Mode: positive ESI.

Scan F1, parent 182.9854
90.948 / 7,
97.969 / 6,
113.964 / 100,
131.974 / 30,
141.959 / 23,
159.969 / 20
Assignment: Reads as inorganic or metal-containing ion. (p = 0.80). Retention time: 1.8 min.

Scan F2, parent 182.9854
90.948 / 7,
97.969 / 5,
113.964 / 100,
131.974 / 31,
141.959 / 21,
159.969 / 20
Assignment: Reads as inorganic or metal-containing ion. (p = 0.80). Retention time: 1.9 min.

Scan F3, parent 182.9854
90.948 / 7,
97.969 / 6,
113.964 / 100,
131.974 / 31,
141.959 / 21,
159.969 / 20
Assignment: Reads as inorganic or metal-containing ion. (p = 0.80). Retention time: 1.9 min.

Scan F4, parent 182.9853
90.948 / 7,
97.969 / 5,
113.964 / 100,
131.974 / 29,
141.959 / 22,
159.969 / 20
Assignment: Reads as inorganic or metal-containing ion. (p = 0.80). Retention time: 2.0 min.

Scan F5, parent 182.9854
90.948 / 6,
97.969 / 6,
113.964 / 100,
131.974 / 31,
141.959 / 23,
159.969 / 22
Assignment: Reads as inorganic or metal-containing ion. (p = 0.80). Retention time: 2.1 min.

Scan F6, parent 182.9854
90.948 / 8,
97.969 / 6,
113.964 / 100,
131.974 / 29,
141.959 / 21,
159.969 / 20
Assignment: Reads as inorganic or metal-containing ion. (p = 0.80). Retention time: 2.2 min.

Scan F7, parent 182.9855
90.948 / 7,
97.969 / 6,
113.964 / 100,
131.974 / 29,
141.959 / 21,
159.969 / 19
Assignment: Reads as inorganic or metal-containing ion. (p = 0.80). Retention time: 2.3 min.

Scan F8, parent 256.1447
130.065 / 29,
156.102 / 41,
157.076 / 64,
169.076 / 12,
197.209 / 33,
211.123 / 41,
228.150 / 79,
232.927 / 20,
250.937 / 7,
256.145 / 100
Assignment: Tentative composition C15H18N3O+. (p = 0.88). Retention time: 2.3 min.
Peak formulas, by exact mass: 130.065 C9H8N+ (loss of C6H10N2O); 157.076 C10H9N2+ (loss of C5H9NO); 169.076 C11H9N2+ (loss of C4H9NO); 211.123 C14H15N2+ (loss of CH3NO); 228.150 C14H18N3+ (loss of CO); 256.145 precursor

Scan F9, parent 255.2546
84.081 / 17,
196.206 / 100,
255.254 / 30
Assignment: Tentative composition C14H31N4+. (p = 0.67). Retention time: 2.4 min.
Peak formulas, by exact mass: 84.081 C5H10N+ (loss of C9H21N3); 196.206 C13H26N+ (loss of CH5N3); 255.254 precursor

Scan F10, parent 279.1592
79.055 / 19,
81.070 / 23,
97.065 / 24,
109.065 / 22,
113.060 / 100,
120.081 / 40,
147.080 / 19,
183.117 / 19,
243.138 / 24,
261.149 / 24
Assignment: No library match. No formula scored well. Losses from the precursor: H2O to 261.149, 2 H2O to 243.138. Low-mass fragments fit 120.081 C8H10N+, 113.060 C6H9O2+, 109.065 C7H9O+, 97.065 C6H9O+, 81.070 C6H9+, 79.055 C6H7+. Possible markers: 120.081 (phenylalanine immonium). Retention time: 2.5 min.

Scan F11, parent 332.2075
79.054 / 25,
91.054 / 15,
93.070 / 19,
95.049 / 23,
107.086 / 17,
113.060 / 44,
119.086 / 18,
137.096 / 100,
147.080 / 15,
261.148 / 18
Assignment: Tentative composition C16H30NO6+. The call may need more than this one scan. (p = 0.72). Retention time: 2.5 min.
Peak formulas, by exact mass: 79.054 C6H7+; 91.054 C7H7+; 93.070 C7H9+; 95.049 C6H7O+; 107.086 C8H11+; 113.060 C6H9O2+; 119.086 C9H11+; 137.096 C9H13O+ (loss of C7H17NO5); 147.080 C10H11O+ (loss of C6H19NO5); 261.148 C16H21O3+ (loss of H9NO3)

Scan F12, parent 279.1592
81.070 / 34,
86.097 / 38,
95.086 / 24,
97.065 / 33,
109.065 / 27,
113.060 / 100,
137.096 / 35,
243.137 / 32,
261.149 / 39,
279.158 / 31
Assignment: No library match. No formula scored well. Losses from the precursor: H2O to 261.149, 2 H2O to 243.137. Low-mass fragments fit 137.096 C9H13O+, 113.060 C6H9O2+, 109.065 C7H9O+, 97.065 C6H9O+, 95.086 C7H11+, 86.097 C5H12N+, 81.070 C6H9+. Possible markers: 86.097 (leucine or isoleucine immonium). Retention time: 2.6 min.

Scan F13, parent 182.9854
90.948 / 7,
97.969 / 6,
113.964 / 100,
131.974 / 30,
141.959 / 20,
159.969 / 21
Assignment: Reads as inorganic or metal-containing ion. (p = 0.80). Retention time: 2.6 min.

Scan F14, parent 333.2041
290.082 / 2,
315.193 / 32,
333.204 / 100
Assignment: Tentative composition C18H30NaO4+. This ion alone may not settle the call. (p = 0.66). Retention time: 2.9 min.
Peak formulas, by exact mass: 315.193 C18H28NaO3+ (loss of H2O); 333.204 precursor

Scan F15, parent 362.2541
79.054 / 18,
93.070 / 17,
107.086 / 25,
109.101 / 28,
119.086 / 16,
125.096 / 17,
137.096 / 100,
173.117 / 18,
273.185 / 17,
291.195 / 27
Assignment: Tentatively delta14-9-PhytoF, CCC(O)C=CC(O)C1CC(O)C(CCCCCCCC(=O)O)O1 or a related isomer (C18H32O6, [M+NH4]+). (p = 0.57). Retention time: 2.9 min.
Peak formulas, by exact mass: 79.054 C6H7+; 93.070 C7H9+; 107.086 C8H11+; 109.101 C8H13+; 119.086 C9H11+; 125.096 C8H13O+; 137.096 C9H13O+; 173.117 C9H17O3+ (loss of C9H19NO3); 273.185 C18H25O2+ (loss of H11NO4); 291.195 C18H27O3+ (loss of H9NO3)
Structure candidates for C18H32O6 [M+NH4]+, most likely first: delta14-10-PhytoF, CCC(O)C=CC1OC(C(O)CCCCCCCC(=O)O)CC1O (0.13); delta14-9-PhytoF, CCC(O)C=CC(O)C1CC(O)C(CCCCCCCC(=O)O)O1 (0.09); delta10-13-PhytoF, CCC1OC(C(O)C=CC(O)CCCCCCCC(=O)O)CC1O (0.04); FA 18:2+4O, CCC(O)C1CC(O)C(C=CC(O)CCCCCCCC(=O)O)O1 (0.04); something else (0.70)

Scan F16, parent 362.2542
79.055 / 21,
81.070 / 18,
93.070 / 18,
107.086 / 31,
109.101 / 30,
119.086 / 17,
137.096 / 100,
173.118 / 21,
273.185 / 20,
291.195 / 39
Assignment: Tentatively delta14-9-PhytoF, CCC(O)C=CC(O)C1CC(O)C(CCCCCCCC(=O)O)O1 or a related isomer (C18H32O6, [M+NH4]+). (p = 0.57). Retention time: 3.0 min.
Peak formulas, by exact mass: 79.055 C6H7+; 81.070 C6H9+; 93.070 C7H9+; 107.086 C8H11+; 109.101 C8H13+; 119.086 C9H11+; 137.096 C9H13O+; 173.118 C9H17O3+ (loss of C9H19NO3); 273.185 C18H25O2+ (loss of H11NO4); 291.195 C18H27O3+ (loss of H9NO3)
Structure candidates for C18H32O6 [M+NH4]+, most likely first: delta14-10-PhytoF, CCC(O)C=CC1OC(C(O)CCCCCCCC(=O)O)CC1O (0.13); delta14-9-PhytoF, CCC(O)C=CC(O)C1CC(O)C(CCCCCCCC(=O)O)O1 (0.09); delta10-13-PhytoF, CCC1OC(C(O)C=CC(O)CCCCCCCC(=O)O)CC1O (0.04); FA 18:2+4O, CCC(O)C1CC(O)C(C=CC(O)CCCCCCCC(=O)O)O1 (0.04); something else (0.70)

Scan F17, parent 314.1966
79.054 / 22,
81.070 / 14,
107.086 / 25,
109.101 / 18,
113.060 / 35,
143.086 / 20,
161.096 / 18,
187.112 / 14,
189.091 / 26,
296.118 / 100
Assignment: Ion C16H28NO5+, likely [M+NH4]+ of C16H24O5; structure open. (p = 0.95). Retention time: 3.2 min.
Peak formulas, by exact mass: 79.054 C6H7+; 81.070 C6H9+; 107.086 C8H11+; 109.101 C8H13+; 113.060 C6H9O2+; 143.086 C11H11+ (loss of C5H17NO5); 161.096 C11H13O+ (loss of C5H15NO4); 187.112 C13H15O+ (loss of C3H13NO4)

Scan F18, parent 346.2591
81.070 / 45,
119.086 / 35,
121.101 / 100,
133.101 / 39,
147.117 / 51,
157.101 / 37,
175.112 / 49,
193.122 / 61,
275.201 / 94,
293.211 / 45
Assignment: Ion C18H36NO5+, likely [M+NH4]+ of C18H32O5; structure open. (p = 0.97). Retention time: 3.6 min.
Peak formulas, by exact mass: 81.070 C6H9+; 119.086 C9H11+; 133.101 C10H13+; 147.117 C11H15+ (loss of C7H21NO5); 157.101 C12H13+ (loss of C6H23NO5); 175.112 C12H15O+ (loss of C6H21NO4); 275.201 C18H27O2+ (loss of H9NO3); 293.211 C18H29O3+ (loss of 2 H2O + NH3)

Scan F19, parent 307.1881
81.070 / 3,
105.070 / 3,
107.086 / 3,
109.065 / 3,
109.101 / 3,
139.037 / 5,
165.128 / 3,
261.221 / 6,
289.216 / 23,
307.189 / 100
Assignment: Ion C16H28NaO4+, likely [M+Na]+ of C16H28O4; structure open. This ion alone may not settle the call. (p = 0.84). Retention time: 4.1 min.
Peak formulas, by exact mass: 81.070 C6H9+; 105.070 C8H9+; 107.086 C8H11+; 109.065 C7H9O+ (loss of C9H19NaO3); 109.101 C8H13+ (loss of C8H15NaO4); 139.037 C5H8NaO3+ (loss of C11H20O); 165.128 C11H17O+ (loss of C5H11NaO3); 307.189 precursor

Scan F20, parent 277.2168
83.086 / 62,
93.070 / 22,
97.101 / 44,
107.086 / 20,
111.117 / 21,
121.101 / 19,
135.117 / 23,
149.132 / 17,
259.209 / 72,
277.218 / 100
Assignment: The ion is C18H29O2+. (p = 1.00). Retention time: 4.2 min.
Peak formulas, by exact mass: 83.086 C6H11+ (loss of C12H18O2); 93.070 C7H9+ (loss of C11H20O2); 97.101 C7H13+ (loss of C11H16O2); 107.086 C8H11+ (loss of C10H18O2); 111.117 C8H15+ (loss of C10H14O2); 135.117 C10H15+ (loss of C8H14O2); 149.132 C11H17+ (loss of C7H12O2); 277.218 precursor

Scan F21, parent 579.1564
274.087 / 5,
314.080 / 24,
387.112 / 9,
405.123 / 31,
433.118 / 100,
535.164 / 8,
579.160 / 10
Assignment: Tentative composition C36H23N2O6+. (p = 0.73). Retention time: 4.3 min.
Peak formulas, by exact mass: 274.087 C18H12NO2+; 314.080 C20H12NO3+; 387.112 C26H15N2O2+ (loss of C10H8O4); 405.123 C26H17N2O3+ (loss of C10H6O3); 433.118 C27H17N2O4+ (loss of C9H6O2); 535.164 C35H23N2O4+ (loss of CO2); 579.160 precursor

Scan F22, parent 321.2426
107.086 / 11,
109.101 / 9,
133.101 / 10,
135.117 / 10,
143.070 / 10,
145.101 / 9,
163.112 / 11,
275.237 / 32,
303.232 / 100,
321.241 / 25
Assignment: Tentatively 12,15-Epoxy-13,14-dimethyloctadeca-12,14,16-trienoic acid, CC=Cc1oc(CCCCCCCCCCC(=O)O)c(C)c1C or a related isomer (C20H32O3, [M+H]+). (p = 0.56). Retention time: 4.3 min.
Peak formulas, by exact mass: 107.086 C8H11+; 109.101 C8H13+; 133.101 C10H13+ (loss of C10H20O3); 135.117 C10H15+ (loss of C10H18O3); 143.070 C7H11O3+ (loss of C13H22); 145.101 C11H13+ (loss of C9H20O3); 163.112 C11H15O+ (loss of C9H18O2); 275.237 C19H31O+ (loss of CH2O2); 303.232 C20H31O2+ (loss of H2O); 321.241 precursor
Structure candidates for C20H32O3 [M+H]+, most likely first: 12,15-Epoxy-13,14-dimethyloctadeca-12,14,16-trienoic acid, CC=Cc1oc(CCCCCCCCCCC(=O)O)c(C)c1C (0.56); 6-Oxocativic acid, CC1=CC(=O)C2C(C)(C)CCCC2(C)C1CCC(C)CC(=O)O (0.06); something else (0.38)

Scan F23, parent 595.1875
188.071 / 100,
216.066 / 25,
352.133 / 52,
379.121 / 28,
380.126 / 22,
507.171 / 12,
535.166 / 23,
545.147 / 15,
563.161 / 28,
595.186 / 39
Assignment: Ion C37H27N2O6+, likely [M+H]+ of C37H26N2O6; structure open. (p = 0.80). Retention time: 4.3 min.
Peak formulas, by exact mass: 188.071 C11H10NO2+; 216.066 C12H10NO3+; 352.133 C24H18NO2+; 379.121 C25H17NO3+•; 507.171 C34H23N2O3+ (loss of C3H4O3); 535.166 C35H23N2O4+ (loss of C2H4O2); 563.161 C36H23N2O5+ (loss of CH4O); 595.186 precursor

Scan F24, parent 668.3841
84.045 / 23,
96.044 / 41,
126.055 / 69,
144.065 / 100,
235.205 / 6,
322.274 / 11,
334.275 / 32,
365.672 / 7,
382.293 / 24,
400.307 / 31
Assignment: Tentative composition C31H58NO14+. (p = 0.51). Retention time: 4.3 min.
Peak formulas, by exact mass: 84.045 C4H6NO+; 96.044 C5H6NO+; 126.055 C6H8NO2+; 144.065 C6H10NO3+; 235.205 C16H27O+; 322.274 C20H36NO2+; 334.275 C21H36NO2+; 400.307 C22H42NO5+

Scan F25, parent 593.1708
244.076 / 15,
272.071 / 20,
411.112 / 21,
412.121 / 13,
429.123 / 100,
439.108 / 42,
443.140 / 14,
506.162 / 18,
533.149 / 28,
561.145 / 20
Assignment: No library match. No formula scored well. Losses from the precursor: CH4O to 561.145, C2H4O2 to 533.149. Retention time: 4.4 min.

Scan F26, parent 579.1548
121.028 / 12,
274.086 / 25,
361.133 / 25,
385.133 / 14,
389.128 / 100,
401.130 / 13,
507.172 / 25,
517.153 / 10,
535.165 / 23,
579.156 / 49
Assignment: Tentative composition C36H23N2O6+. (p = 0.83). Retention time: 4.5 min.
Peak formulas, by exact mass: 121.028 C7H5O2+; 274.086 C18H12NO2+; 361.133 C25H17N2O+; 385.133 C27H17N2O+ (loss of C9H6O5); 389.128 C26H17N2O2+ (loss of C10H6O4); 401.130 C27H17N2O2+ (loss of C9H6O4); 507.172 C34H23N2O3+ (loss of C2O3); 535.165 C35H23N2O4+ (loss of CO2); 579.156 precursor

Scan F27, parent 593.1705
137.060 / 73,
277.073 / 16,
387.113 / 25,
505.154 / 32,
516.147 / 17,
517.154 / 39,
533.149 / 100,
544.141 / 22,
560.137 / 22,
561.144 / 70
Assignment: Tentative composition C37H25N2O6+. (p = 0.56). Retention time: 4.8 min.
Peak formulas, by exact mass: 137.060 C8H9O2+; 277.073 C17H11NO3+•; 387.113 C26H15N2O2+; 505.154 C34H21N2O3+ (loss of C3H4O3); 516.147 C35H20N2O3+•; 517.154 C35H21N2O3+ (loss of C2H4O3); 533.149 C35H21N2O4+ (loss of C2H4O2); 544.141 C36H20N2O4+•; 560.137 C36H20N2O5+•; 561.144 C36H21N2O5+ (loss of CH4O)

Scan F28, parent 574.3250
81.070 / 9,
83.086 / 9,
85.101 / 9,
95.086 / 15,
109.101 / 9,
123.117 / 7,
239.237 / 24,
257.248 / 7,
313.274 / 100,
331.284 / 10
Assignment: A weak lead: SQMG 16:0, C25H48O11S, [M+NH4]+. (p = 0.59). Retention time: 4.8 min.
Peak formulas, by exact mass: 81.070 C6H9+; 83.086 C6H11+; 85.101 C6H13+; 95.086 C7H11+; 109.101 C8H13+; 123.117 C9H15+; 239.237 C16H31O+; 257.248 C16H33O2+; 313.274 C19H37O3+; 331.284 C19H39O4+

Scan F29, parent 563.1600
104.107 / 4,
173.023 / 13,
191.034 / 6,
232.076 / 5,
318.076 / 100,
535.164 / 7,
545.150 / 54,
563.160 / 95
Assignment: Tentative composition C36H23N2O5+. (p = 0.57). Retention time: 4.9 min.
Peak formulas, by exact mass: 191.034 C10H7O4+; 232.076 C16H10NO+; 318.076 C19H12NO4+; 535.164 C35H23N2O4+ (loss of CO); 545.150 C36H21N2O4+ (loss of H2O); 563.160 precursor

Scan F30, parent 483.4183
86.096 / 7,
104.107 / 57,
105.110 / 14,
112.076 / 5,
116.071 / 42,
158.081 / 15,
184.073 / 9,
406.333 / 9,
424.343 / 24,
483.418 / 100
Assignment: Tentative composition C28H55N2O4+. This scan alone may not settle the call. (p = 0.64). Retention time: 5.0 min.
Peak formulas, by exact mass: 86.096 C5H12N+; 104.107 C5H14NO+; 112.076 C6H10NO+; 116.071 C5H10NO2+; 158.081 C7H12NO3+; 184.073 C9H12O4+•; 406.333 C25H44NO3+ (loss of C3H11NO); 424.343 C25H46NO4+ (loss of C3H9N); 483.418 precursor

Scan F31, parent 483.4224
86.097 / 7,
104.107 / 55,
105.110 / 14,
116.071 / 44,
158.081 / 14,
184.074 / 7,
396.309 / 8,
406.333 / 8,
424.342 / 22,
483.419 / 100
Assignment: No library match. No formula scored well. Low-mass fragments fit 158.081 C7H12NO3+, 116.071 C5H10NO2+, 104.107 C5H14NO+, 86.097 C5H12N+. Possible markers: 104.107 (choline). Retention time: 5.0 min.

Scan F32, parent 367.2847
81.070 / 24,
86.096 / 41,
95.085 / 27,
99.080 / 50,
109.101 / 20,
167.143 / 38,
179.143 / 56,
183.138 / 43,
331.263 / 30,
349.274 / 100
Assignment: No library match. No formula scored well. Losses from the precursor: H2O to 349.274, 2 H2O to 331.263. Low-mass fragments fit 167.143 C11H19O+, 109.101 C8H13+, 99.080 C6H11O+, 95.085 C7H11+, 86.096 C5H12N+, 81.070 C6H9+. Possible markers: 86.096 (leucine or isoleucine immonium). Retention time: 5.1 min.

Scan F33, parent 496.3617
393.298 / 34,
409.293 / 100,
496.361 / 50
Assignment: Tentative composition C26H51NNaO6+. This scan alone may not settle the call. (p = 0.72). Retention time: 5.1 min.
Peak formulas, by exact mass: 409.293 C22H42NaO5+ (loss of C4H9NO); 496.361 precursor

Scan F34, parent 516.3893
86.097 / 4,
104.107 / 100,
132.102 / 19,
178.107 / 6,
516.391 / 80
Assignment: Tentatively LDGCC 18:1, CCCCCCCCC=CCCCCCCCC(=O)OCC(O)COC(OCC[N+](C)(C)C)C(=O)[O-] or a related isomer (C28H53NO7, [M+H]+). (p = 0.63). Retention time: 5.1 min.
Peak formulas, by exact mass: 86.097 C5H12N+; 104.107 C5H14NO+; 132.102 C6H14NO2+; 178.107 C7H16NO4+; 516.391 precursor
Structure candidates for C28H53NO7 [M+H]+, most likely first: LDGCC 18:1, CCCCCCCCC=CCCCCCCCC(=O)OCC(O)COC(OCC[N+](C)(C)C)C(=O)[O-] (0.63); something else (0.37)

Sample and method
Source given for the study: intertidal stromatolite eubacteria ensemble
Mass spectrometer: Q Exactive
Preparation in this study: Dried or wet substrate cores extracted with 100% methanol; reverse-phase C18 LC-MS/MS on Q Exactive, positive ESI.
Sample: core depth: 0-1cm; setting: Middle of pool; material: stromatolite substrate core; method: C18 reverse phase, positive ESI, Q Exactive; time: day 2; extract: methanol (100%)
Dataset: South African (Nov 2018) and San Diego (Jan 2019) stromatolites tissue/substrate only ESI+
